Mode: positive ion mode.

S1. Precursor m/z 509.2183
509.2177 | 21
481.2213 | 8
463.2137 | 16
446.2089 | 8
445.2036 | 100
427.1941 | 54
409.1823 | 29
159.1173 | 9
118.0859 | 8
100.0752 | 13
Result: Neutral losses: CH2O2 to 463.2137, CH2O2 + H2O to 445.2036. Low-mass fragments fit 159.1173 C12H15+, 118.0859 C5H12NO2+. No formula scored well. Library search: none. Eluted at 4.7 min.

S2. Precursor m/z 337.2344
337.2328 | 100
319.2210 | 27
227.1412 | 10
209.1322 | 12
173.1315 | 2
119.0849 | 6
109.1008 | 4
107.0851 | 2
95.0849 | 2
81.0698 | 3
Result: Low-mass fragments fit 109.1008 C8H13+, 107.0851 C8H11+, 95.0849 C7H11+, 81.0698 C6H9+. No formula scored well. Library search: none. Eluted at 4.9 min.

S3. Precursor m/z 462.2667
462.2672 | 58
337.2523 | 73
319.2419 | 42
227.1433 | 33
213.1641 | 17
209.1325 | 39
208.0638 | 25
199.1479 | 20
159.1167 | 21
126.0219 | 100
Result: Ion formula probably C26H40NO4S+. Eluted at 4.5 min.
Peak assignments: 462.2672 C26H40NO4S+ (precursor); 337.2523 C24H33O+; 319.2419 C24H31+; 227.1433 C16H19O+; 213.1641 C16H21+; 209.1325 C16H17+; 208.0638 C7H14NO4S+; 199.1479 C15H19+; 159.1167 C12H15+; 126.0219 C2H8NO3S+

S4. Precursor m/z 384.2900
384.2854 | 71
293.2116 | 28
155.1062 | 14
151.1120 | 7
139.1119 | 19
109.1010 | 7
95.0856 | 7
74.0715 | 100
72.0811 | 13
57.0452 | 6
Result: Low-mass fragments fit 151.1120 C10H15O+, 139.1119 C9H15O+, 109.1010 C8H13+, 95.0856 C7H11+, 74.0715 C2H8N3+, 72.0811 C4H10N+, 57.0452 C2H5N2+. No formula scored well. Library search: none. Eluted at 4.3 min.

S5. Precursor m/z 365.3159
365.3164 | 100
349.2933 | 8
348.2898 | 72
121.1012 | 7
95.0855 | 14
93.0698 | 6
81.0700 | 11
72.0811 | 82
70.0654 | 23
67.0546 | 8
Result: A weak lead: FA 18:3;O amide of putrescine, C22H40N2O2, [M+H]+. Eluted at 4.6 min.
Peak assignments: 365.3164 C22H41N2O2+ (precursor); 348.2898 C22H38NO2+; 121.1012 C9H13+; 95.0855 C7H11+; 93.0698 C7H9+; 81.0700 C6H9+; 72.0811 C4H10N+; 70.0654 C4H8N+; 67.0546 C5H7+

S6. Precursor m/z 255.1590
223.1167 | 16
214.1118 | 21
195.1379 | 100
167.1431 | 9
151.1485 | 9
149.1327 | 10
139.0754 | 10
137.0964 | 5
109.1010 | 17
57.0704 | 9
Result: Likely formula C14H22O4 ([M+H]+, ion C14H23O4+). Eluted at 4.8 min.
Peak assignments: 195.1379 C12H19O2+; 167.1431 C11H19O+; 151.1485 C11H19+; 149.1327 C11H17+; 139.0754 C8H11O2+; 137.0964 C9H13O+; 109.1010 C8H13+; 57.0704 C4H9+

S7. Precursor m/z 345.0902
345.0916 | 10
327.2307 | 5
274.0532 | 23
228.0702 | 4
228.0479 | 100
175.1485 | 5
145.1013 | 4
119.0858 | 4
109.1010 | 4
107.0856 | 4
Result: Ranked ion formulas (unconfirmed): C17H17N2O4S+ 0.71; C11H18N2NaO9+ 0.29. Top candidate: [M+H]+ of C17H16N2O4S. Assuming C17H17N2O4S+: fragments: 274.0532 C14H12NO3S+, 228.0479 C13H10NOS+, 107.0856 C8H11+. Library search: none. Eluted at 4.4 min.

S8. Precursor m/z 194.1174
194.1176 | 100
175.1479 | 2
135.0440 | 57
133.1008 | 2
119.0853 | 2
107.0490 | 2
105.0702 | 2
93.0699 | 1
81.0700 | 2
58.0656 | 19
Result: [M]+ of C11H16NO2; best candidate, uncertain: (4-carboxyphenyl)methyl-trimethylazanium, C[N+](C)(C)Cc1ccc(C(=O)O)cc1. Eluted at 4.8 min.
Chance of each structure for C11H16NO2 [M]+: (4-carboxyphenyl)methyl-trimethylazanium, C[N+](C)(C)Cc1ccc(C(=O)O)cc1 (0.57); (3-carboxyphenyl)methyl-trimethylazanium, C[N+](C)(C)Cc1cccc(C(=O)O)c1 (0.06); something else (0.37)
Peak assignments: 194.1176 C11H16NO2+ (precursor); 135.0440 C8H7O2+; 58.0656 C3H8N+

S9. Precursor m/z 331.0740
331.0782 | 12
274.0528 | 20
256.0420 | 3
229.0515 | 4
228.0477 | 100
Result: Ion formula probably C16H15N2O4S+. Likely class: Carboxylic acids and derivatives. Eluted at 4.4 min.
Chance of each structure for C16H14N2O4S [M+H]+: CC(C(=O)NCC(=O)O)c1ccc2oc(-c3cccs3)nc2c1 (in silico) (0.12); something else (0.88)
Peak assignments: 331.0782 C16H15N2O4S+ (precursor); 274.0528 C14H12NO3S+; 228.0477 C13H10NOS+

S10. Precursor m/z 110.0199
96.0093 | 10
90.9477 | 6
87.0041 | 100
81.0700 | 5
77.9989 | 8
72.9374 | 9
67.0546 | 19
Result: No formula scored well. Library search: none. Eluted at 4.5 min.

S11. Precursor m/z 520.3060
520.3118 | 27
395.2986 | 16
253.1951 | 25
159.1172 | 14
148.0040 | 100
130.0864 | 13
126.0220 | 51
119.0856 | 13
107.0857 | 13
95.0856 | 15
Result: Ion formula probably C27H47NNaO5S+. This scan alone may not settle the call. Eluted at 4.4 min.
Peak assignments: 520.3118 C27H47NNaO5S+ (precursor); 395.2986 C24H43O2S+; 159.1172 C12H15+; 148.0040 C2H7NNaO3S+; 130.0864 C6H12NO2+; 126.0220 C2H8NO3S+; 119.0856 C9H11+; 107.0857 C8H11+; 95.0856 C7H11+

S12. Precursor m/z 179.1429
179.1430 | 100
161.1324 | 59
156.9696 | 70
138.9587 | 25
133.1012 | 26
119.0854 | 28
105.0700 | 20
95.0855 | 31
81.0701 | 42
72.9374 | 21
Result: Neutral losses: H2O to 161.1324, C2H6O to 133.1012. Low-mass fragments fit 161.1324 C12H17+, 133.1012 C10H13+, 119.0854 C9H11+, 105.0700 C8H9+, 95.0855 C7H11+, 81.0701 C6H9+. No formula scored well. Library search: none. Eluted at 4.8 min.

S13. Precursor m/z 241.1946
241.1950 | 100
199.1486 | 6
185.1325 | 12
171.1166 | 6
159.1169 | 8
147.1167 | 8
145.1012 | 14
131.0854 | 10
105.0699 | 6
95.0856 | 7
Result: Likely formula C18H28O2 ([M+H-2H2O]+, ion C18H25+). Eluted at 4.5 min.
Chance of each structure: 19 norandrosterone, CC12CCC3C4CCC(O)CC4CCC3C1CCC2=O as [M+H-2H2O]+ (0.26); CC1=C2CCC3C4=C(CCC3C2CC1)CC(O)CC4 as [M+H-H2O]+ (0.08); CC12CCC3C4=C(CCCC4)CCC3C1CCC2=O as [M+H-H2O]+ (0.03); something else (0.63)
Peak assignments: 241.1950 C18H25+ (precursor); 199.1486 C15H19+; 185.1325 C14H17+; 171.1166 C13H15+; 159.1169 C12H15+; 147.1167 C11H15+; 145.1012 C11H13+; 131.0854 C10H11+; 105.0699 C8H9+; 95.0856 C7H11+

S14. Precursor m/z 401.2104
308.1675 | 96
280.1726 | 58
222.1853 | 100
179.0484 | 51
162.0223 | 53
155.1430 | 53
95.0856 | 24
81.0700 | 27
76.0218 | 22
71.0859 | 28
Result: Likely formula C19H32N2O5S ([M+H]+, ion C19H33N2O5S+). Likely class: Carboxylic acids and derivatives. Eluted at 4.8 min.
Peak assignments: 308.1675 C17H26NO2S+; 280.1726 C16H26NOS+; 222.1853 C14H24NO+; 162.0223 C5H8NO3S+; 155.1430 C10H19O+; 95.0856 C7H11+; 81.0700 C6H9+; 76.0218 C2H6NS+; 71.0859 C5H11+

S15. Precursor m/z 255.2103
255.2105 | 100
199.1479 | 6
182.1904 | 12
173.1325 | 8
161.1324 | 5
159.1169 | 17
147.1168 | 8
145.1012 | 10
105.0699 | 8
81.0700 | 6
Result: Ion formula probably C19H27+. Eluted at 4.5 min.
Peak assignments: 255.2105 C19H27+ (precursor); 199.1479 C15H19+; 173.1325 C13H17+; 161.1324 C12H17+; 159.1169 C12H15+; 147.1168 C11H15+; 145.1012 C11H13+; 105.0699 C8H9+; 81.0700 C6H9+

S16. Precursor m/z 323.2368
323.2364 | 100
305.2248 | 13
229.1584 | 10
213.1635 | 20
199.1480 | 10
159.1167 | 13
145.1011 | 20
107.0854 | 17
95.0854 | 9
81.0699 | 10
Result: Low-mass fragments fit 159.1167 C12H15+, 145.1011 C11H13+, 107.0854 C8H11+, 95.0854 C7H11+, 81.0699 C6H9+. No formula scored well. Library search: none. Eluted at 4.4 min.

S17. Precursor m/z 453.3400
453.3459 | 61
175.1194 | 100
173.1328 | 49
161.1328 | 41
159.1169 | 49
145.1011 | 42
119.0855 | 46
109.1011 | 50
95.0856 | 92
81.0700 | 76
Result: Low-mass fragments fit 173.1328 C13H17+, 161.1328 C12H17+, 159.1169 C12H15+, 145.1011 C11H13+, 119.0855 C9H11+, 109.1011 C8H13+, 95.0856 C7H11+, 81.0700 C6H9+. No formula scored well. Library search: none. Eluted at 4.4 min.

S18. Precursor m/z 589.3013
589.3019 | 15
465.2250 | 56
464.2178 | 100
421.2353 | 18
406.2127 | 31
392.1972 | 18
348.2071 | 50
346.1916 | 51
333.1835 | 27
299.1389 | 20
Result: Likely formula C33H40N4O6 ([M+H]+, ion C33H41N4O6+). Likely class: Tetrapyrroles and derivatives. Eluted at 4.3 min.
Chance of each structure for C33H40N4O6 [M+H]+: CC=C1C(=CC2=NC(=Cc3[nH]c(CC4NC(=O)C(CC)=C4C)c(C)c3CCC(=O)O)C(CCC(=O)O)=C2C)NC(=O)C1C (in silico) (0.10); something else (0.90)
Peak assignments: 589.3019 C33H41N4O6+ (precursor); 465.2250 C26H31N3O5+•; 464.2178 C26H30N3O5+; 421.2353 C25H31N3O3+•; 406.2127 C24H28N3O3+; 392.1972 C23H26N3O3+; 348.2071 C22H26N3O+; 346.1916 C22H24N3O+; 333.1835 C21H23N3O+•; 299.1389 C17H19N2O3+

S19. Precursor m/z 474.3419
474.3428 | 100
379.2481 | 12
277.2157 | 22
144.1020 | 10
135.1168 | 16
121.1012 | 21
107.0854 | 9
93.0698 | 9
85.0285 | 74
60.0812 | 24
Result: A weak lead: CAR 18:1;O3, C25H47NO7, [M+H]+. Eluted at 4.3 min.
Peak assignments: 474.3428 C25H48NO7+ (precursor); 379.2481 C22H35O5+; 144.1020 C7H14NO2+; 135.1168 C10H15+; 121.1012 C9H13+; 107.0854 C8H11+; 93.0698 C7H9+; 85.0285 C4H5O2+; 60.0812 C3H10N+

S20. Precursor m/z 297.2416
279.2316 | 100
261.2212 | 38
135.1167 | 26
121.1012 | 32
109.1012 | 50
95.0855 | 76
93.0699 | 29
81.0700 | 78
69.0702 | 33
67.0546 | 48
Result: A weak lead: FA 18:1;O2, C18H34O4, [M+H-H2O]+. Eluted at 4.4 min.
Peak assignments: 279.2316 C18H31O2+; 261.2212 C18H29O+; 135.1167 C10H15+; 121.1012 C9H13+; 109.1012 C8H13+; 95.0855 C7H11+; 93.0699 C7H9+; 81.0700 C6H9+; 69.0702 C5H9+; 67.0546 C5H7+

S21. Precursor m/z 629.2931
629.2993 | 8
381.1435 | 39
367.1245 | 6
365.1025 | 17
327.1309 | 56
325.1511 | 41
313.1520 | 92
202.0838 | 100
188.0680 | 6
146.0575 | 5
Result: Likely formula C33H42N4O7 ([M+Na]+, ion C33H42N4NaO7+). Another ion of the same compound would help confirm this. Eluted at 4.5 min.
Peak assignments: 629.2993 C33H42N4NaO7+ (precursor); 367.1245 C15H19N4O7+; 365.1025 C21H17O6+; 313.1520 C16H22N2NaO3+; 202.0838 C10H13NNaO2+; 188.0680 C9H11NNaO2+; 146.0575 C7H9NNaO+

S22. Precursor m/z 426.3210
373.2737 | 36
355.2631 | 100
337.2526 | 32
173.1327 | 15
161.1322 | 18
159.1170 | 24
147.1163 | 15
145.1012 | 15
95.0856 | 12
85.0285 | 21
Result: Likely Muricholic acid, CC(CCC(=O)O)C1CCC2C3C(O)C(O)C4CC(O)CCC4(C)C3CCC12C (C24H40O5, [M+NH4]+). Eluted at 4.5 min.
Chance of each structure for C24H40O5 [M+NH4]+: Muricholic acid, CC(CCC(=O)O)C1CCC2C3C(O)C(O)C4CC(O)CCC4(C)C3CCC12C (0.73); CC(CCC(=O)O)C1CCC2C3C(O)CC4CC(O)CCC4(C)C3C(O)CC12C (0.05); something else (0.22)
Peak assignments: 373.2737 C24H37O3+; 355.2631 C24H35O2+; 337.2526 C24H33O+; 173.1327 C13H17+; 161.1322 C12H17+; 159.1170 C12H15+; 147.1163 C11H15+; 145.1012 C11H13+; 95.0856 C7H11+; 85.0285 C4H5O2+

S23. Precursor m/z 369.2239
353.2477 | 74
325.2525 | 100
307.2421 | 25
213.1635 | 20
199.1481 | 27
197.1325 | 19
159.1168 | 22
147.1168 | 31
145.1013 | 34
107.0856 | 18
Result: Ion formula probably C18H34NaO6+. The call may need more than this one scan. Eluted at 4.3 min.
Peak assignments: 213.1635 C16H21+; 199.1481 C15H19+; 197.1325 C15H17+; 159.1168 C12H15+; 147.1168 C11H15+; 145.1013 C11H13+; 107.0856 C8H11+

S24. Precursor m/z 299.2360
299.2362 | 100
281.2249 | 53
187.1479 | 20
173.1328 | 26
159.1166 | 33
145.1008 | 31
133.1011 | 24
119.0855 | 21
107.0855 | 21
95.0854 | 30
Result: Composition C21H31O+; not identified further. Eluted at 4.8 min.
Chance of each structure for C21H32O2 [M+H-H2O]+: 5beta-pregnan-3,20-dione, CC(=O)C1CCC2C3CCC4CC(=O)CCC4(C)C3CCC12C (0.29); C=C1CCC2C3CCC4CC(C)(O)CCC4(C=O)C3CCC12C (0.04); something else (0.67)
Peak assignments: 299.2362 C21H31O+ (precursor); 187.1479 C14H19+; 173.1328 C13H17+; 159.1166 C12H15+; 145.1008 C11H13+; 133.1011 C10H13+; 119.0855 C9H11+; 107.0855 C8H11+; 95.0854 C7H11+

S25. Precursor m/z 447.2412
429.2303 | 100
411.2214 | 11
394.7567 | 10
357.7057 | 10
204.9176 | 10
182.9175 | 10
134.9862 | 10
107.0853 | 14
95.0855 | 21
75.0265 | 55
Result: Neutral losses: H2O to 429.2303, 2 H2O to 411.2214. Low-mass fragments fit 107.0853 C8H11+, 95.0855 C7H11+. Ranked ion formulas (unconfirmed): C22H39O7S+ 0.16. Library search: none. Eluted at 4.6 min.

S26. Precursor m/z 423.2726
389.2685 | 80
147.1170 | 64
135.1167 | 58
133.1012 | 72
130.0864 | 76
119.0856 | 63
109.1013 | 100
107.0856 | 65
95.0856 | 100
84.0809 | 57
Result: Low-mass fragments fit 147.1170 C11H15+, 135.1167 C10H15+, 133.1012 C10H13+, 130.0864 C6H12NO2+, 119.0856 C9H11+, 109.1013 C8H13+, 107.0856 C8H11+, 95.0856 C7H11+, 84.0809 C5H10N+. Often a marker: 84.0809 (lysine or pipecolate immonium); isomers are possible. No formula scored well. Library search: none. Eluted at 4.9 min.

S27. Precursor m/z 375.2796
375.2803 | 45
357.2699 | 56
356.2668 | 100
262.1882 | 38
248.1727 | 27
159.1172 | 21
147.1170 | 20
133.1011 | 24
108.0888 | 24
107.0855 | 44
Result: Neutral losses: H2O to 357.2699. Low-mass fragments fit 159.1172 C12H15+, 147.1170 C11H15+, 133.1011 C10H13+, 107.0855 C8H11+. No formula scored well. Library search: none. Eluted at 4.4 min.

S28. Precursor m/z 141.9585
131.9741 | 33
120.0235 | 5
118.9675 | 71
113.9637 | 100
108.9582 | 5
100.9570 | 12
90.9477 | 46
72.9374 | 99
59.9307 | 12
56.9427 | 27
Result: Likely inorganic or metal-containing ion. Eluted at 4.8 min.

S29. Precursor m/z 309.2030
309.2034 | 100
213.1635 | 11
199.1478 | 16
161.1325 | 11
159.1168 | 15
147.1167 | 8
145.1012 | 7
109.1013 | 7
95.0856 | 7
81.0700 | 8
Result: Ion formula probably C16H30NaO4+. Eluted at 4.7 min.
Peak assignments: 309.2034 C16H30NaO4+ (precursor); 213.1635 C16H21+; 199.1478 C15H19+; 161.1325 C12H17+; 159.1168 C12H15+; 147.1167 C11H15+; 145.1012 C11H13+; 109.1013 C8H13+; 95.0856 C7H11+; 81.0700 C6H9+

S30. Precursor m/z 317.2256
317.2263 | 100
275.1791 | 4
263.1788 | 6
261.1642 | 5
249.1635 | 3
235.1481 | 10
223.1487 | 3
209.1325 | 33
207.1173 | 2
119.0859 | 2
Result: Ion formula probably C24H29+. Eluted at 4.6 min.
Peak assignments: 317.2263 C24H29+ (precursor); 275.1791 C21H23+; 263.1788 C20H23+; 261.1642 C20H21+; 249.1635 C19H21+; 235.1481 C18H19+; 223.1487 C17H19+; 209.1325 C16H17+; 207.1173 C16H15+; 119.0859 C9H11+

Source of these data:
Organism: Mus musculus
MS platform: Q Exactive
Setting: normal light:dark cycle
Time: day -1
Latitude and longitude as deposited: 40.10 N, 107.25 W
Method: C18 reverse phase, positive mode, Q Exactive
Material: feces
Social defeat: SD
Treatment: vehicle (borate-buffered saline)
Strain: C57BL/6N
Title: ONR Primary - Stool
Keywords: GNPS, stool, sleep, metabolomics
